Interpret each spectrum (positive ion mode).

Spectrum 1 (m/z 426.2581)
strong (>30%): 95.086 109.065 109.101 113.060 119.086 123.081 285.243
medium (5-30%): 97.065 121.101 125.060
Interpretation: Small ions: 125.060 C7H9O2+, 119.086 C9H11+, 113.060 C6H9O2+, 109.101 C8H13+, 109.065 C7H9O+, 97.065 C6H9O+, 95.086 C7H11+. Formula: undetermined. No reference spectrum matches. Eluted at 5.6 min.

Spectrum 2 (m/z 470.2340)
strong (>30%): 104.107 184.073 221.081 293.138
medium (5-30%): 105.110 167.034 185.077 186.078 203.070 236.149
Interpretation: Small ions: 104.107 C5H14NO+. Commonly read as 104.107 (choline), though other structures fit. Formula: undetermined. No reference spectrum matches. Eluted at 5.6 min.

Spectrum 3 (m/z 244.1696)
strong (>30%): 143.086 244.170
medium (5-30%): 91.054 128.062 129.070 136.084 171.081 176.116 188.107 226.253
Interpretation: Ion C16H22NO+, likely [M+H]+ of C16H21NO; structure open. Confidence 0.75. Eluted at 5.6 min.
Ranked candidates for C16H21NO [M+H]+: Isobutylphendienamide, CC(C)CNC(=O)C=CC=CCc1ccccc1 (0.38); Dienomycin C, CC1C(O)CCNC1C=CC=Cc1ccccc1 (0.04); something else (0.58)
Peaks: 244.170 C16H22NO+ precursor; 188.107 C12H14NO+ (C4H8 lost); 171.081 C12H11O+ (C4H11N lost); 143.086 C11H11+; 129.070 C10H9+; 128.062 C10H8+•; 91.054 C7H7+

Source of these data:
Source given for the study: environmental samples
Instrument: Q Exactive
Run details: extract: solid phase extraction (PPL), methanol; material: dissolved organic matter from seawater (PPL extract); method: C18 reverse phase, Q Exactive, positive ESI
Title: Lab ETNP 2017 and 2018
